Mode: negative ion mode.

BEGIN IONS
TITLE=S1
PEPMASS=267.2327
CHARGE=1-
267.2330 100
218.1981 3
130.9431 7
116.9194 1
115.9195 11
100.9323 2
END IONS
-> Tentative composition C17H31O2-. Possibly formed in the source. Eluted at 11.2 min. CE 40.

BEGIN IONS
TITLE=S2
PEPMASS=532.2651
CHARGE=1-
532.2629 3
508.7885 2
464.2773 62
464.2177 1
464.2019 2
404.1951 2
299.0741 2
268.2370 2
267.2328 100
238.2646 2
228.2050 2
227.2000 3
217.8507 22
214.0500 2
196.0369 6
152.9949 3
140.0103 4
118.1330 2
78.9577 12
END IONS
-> Tentative composition C23H44NNaO9P-. Another ion of the same compound would help confirm this. Eluted at 11.2 min. CE 40.

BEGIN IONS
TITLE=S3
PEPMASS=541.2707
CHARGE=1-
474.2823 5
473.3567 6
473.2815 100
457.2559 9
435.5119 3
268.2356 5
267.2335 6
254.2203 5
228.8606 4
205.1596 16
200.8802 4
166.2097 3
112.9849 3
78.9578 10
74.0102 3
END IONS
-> Tentative composition C29H43NaO6P-. Another ion of the same compound would help confirm this. Eluted at 11.2 min. CE 40.

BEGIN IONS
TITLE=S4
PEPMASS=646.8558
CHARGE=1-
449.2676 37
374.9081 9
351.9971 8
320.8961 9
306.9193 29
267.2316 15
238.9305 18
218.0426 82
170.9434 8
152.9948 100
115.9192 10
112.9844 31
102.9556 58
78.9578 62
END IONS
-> Reads as inorganic or metal-containing ion. This scan alone may not settle the call. Eluted at 11.2 min. CE 40.

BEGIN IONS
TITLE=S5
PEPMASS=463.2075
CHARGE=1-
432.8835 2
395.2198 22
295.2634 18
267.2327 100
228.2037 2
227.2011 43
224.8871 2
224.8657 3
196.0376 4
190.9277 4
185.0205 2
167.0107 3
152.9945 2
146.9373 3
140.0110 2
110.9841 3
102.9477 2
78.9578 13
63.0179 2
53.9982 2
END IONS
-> Tentative composition C19H37NaO9P-. Another ion of the same compound would help confirm this. Eluted at 11.2 min. CE 40.

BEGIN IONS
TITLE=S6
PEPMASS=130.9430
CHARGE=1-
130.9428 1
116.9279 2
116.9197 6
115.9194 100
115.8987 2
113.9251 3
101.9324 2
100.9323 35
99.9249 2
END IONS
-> Reads as inorganic or metal-containing ion. Eluted at 11.2 min. CE 40.

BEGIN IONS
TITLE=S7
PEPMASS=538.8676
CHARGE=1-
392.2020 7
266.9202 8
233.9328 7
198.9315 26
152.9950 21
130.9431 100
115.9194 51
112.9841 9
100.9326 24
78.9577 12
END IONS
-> Reads as inorganic or metal-containing ion. Eluted at 11.2 min. CE 40.

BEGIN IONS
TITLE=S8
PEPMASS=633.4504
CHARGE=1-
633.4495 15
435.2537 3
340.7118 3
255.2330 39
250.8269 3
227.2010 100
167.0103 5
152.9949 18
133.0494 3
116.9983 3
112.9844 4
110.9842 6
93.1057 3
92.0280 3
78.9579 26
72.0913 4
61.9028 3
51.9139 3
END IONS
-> C34H66O8P-; most likely C34H67O8P as [M-H]-. No structure assigned. Likely class: Glycerophospholipids. Eluted at 11.2 min. CE 40.
Candidates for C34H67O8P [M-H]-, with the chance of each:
  28% CCCCCCCCCCCCCCCC(=O)OCC(COP(=O)(O)OC)OC(=O)CCCCCCCCCCCCC
  22% CCCCCCCCCCCCCCCC(=O)OC(COC(=O)CCCCCCCCCCCCC)COP(=O)(O)OC
  50% not listed

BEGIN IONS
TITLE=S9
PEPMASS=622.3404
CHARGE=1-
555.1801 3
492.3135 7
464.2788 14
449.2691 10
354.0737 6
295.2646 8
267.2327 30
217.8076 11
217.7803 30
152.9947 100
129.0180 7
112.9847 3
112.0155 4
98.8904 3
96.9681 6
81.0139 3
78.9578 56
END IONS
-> Main product ions: 267.2327 C17H31O2-, 152.9947 C3H6O5P-, 129.0180 C5H5O4-, 96.9681 H2O4P-, 78.9578 O3P-. C29H53NO11P-; most likely C29H54NO11P as [M-H]-. No structure assigned. Likely class: Glycerophospholipids. The spectrum may be mixed. Eluted at 11.2 min. CE 40.

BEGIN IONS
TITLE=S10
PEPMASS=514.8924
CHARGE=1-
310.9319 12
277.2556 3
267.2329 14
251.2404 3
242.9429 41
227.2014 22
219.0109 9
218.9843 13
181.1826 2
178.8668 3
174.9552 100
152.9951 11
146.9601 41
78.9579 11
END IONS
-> Reads as inorganic or metal-containing ion. Eluted at 11.2 min. CE 40.

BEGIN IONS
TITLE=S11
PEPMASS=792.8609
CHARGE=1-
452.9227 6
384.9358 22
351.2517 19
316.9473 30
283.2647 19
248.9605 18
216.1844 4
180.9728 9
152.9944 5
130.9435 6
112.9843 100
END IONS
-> Probably not a sample metabolite as such: salt cluster ion, C12H8O20F6Na9-. Eluted at 11.3 min. CE 40.

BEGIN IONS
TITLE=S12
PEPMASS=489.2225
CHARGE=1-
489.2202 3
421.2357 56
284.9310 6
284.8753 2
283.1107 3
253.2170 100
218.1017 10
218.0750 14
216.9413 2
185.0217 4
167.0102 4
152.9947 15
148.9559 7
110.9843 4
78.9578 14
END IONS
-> C21H39NaO9P-; most likely C20H39O7P as [M-H+HCOONa]-. No structure assigned. Likely class: Glycerophospholipids. Another ion of the same compound would help confirm this. Eluted at 11.2 min. CE 40.

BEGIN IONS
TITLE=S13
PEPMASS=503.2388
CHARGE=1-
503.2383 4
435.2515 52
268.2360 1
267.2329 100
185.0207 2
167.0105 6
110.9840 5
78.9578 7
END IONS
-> Probably LPA 18:1, C21H41O7P, as [M-H+HCOONa]-. Another ion of the same compound would help confirm this. Eluted at 11.3 min. CE 40.

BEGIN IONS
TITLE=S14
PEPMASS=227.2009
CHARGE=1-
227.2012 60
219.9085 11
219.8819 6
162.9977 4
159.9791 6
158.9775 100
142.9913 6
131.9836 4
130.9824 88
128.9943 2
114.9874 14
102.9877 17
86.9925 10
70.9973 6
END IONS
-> The ion is C14H27O2-. Possibly formed in the source. Some main peaks are unassigned, so the spectrum may be mixed. The spectrum may be mixed. Eluted at 11.2 min. CE 40.

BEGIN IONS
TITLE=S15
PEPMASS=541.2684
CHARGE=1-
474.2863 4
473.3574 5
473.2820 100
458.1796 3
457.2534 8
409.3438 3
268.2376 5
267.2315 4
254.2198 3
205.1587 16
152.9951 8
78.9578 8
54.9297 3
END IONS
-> Tentative composition C29H43NaO6P-. Another ion of the same compound would help confirm this. Eluted at 11.2 min. CE 40.

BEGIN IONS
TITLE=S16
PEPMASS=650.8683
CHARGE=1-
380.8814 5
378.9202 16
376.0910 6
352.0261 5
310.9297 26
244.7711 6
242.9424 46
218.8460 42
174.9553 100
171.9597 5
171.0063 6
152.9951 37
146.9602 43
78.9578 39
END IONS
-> Reads as inorganic or metal-containing ion. Eluted at 11.2 min. CE 40.

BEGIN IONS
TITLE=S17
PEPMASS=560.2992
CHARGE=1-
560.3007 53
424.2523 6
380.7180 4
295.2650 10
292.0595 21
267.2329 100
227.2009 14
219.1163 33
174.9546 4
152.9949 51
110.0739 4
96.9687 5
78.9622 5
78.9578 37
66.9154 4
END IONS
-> Formula candidates: C27H47NO9P- (score 0.86, explains 80%). Under C27H47NO9P-: assigned ions: 267.2329 C17H31O2-, 227.2009 C14H27O2-, 219.1163 C17H15-, 152.9949 C3H6O5P-, 96.9687 H2O4P-, 78.9578 O3P-. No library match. Eluted at 11.2 min. CE 40.

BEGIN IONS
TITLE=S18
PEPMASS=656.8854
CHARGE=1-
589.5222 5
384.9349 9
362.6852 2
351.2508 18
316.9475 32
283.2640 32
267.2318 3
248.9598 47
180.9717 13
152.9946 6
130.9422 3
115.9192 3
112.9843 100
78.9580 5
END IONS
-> Reads as inorganic or metal-containing ion. Eluted at 11.3 min. CE 40.

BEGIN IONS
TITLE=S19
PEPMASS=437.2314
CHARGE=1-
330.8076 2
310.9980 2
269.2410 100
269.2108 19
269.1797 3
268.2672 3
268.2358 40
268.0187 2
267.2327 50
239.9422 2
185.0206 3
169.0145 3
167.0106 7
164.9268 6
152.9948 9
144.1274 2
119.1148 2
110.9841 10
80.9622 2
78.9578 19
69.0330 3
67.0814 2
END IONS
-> Tentative composition C20H38O8P-. Another ion of the same compound would help confirm this. The spectrum may be mixed. Eluted at 11.2 min. CE 40.

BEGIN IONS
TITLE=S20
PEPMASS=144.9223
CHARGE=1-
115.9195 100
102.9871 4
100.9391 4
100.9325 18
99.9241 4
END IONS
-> Reads as inorganic or metal-containing ion. Eluted at 11.2 min. CE 40.

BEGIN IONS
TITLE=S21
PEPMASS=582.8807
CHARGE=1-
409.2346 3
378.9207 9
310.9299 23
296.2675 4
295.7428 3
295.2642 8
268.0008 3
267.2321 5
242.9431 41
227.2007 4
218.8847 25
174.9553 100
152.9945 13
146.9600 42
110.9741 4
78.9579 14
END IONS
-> Reads as inorganic or metal-containing ion. Eluted at 11.2 min. CE 40.

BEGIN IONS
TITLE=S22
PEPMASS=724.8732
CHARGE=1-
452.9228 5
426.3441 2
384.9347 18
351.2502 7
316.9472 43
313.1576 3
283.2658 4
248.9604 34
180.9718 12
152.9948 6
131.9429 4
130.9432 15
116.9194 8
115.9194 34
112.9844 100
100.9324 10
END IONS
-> Probably not a sample metabolite as such: salt cluster ion, C11H7O18F6Na8-. Eluted at 11.2 min. CE 40.

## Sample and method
Source: Edwardsiella tarda
Acquired on: Agilent 6470A
Preparation in this study: Cells grown in M9 with or without Arg for 5 h, quenched in cold methanol, extracted with methanol, dried, redissolved in 80% methanol; Vanquish UHPLC with C18 column, Orbitrap MS, Compound Discoverer.
Run details: strain: ATCC 15947; treatment: control (no arginine); time: 5 h; material: Bacterial cells; medium: M9 minimal medium
Data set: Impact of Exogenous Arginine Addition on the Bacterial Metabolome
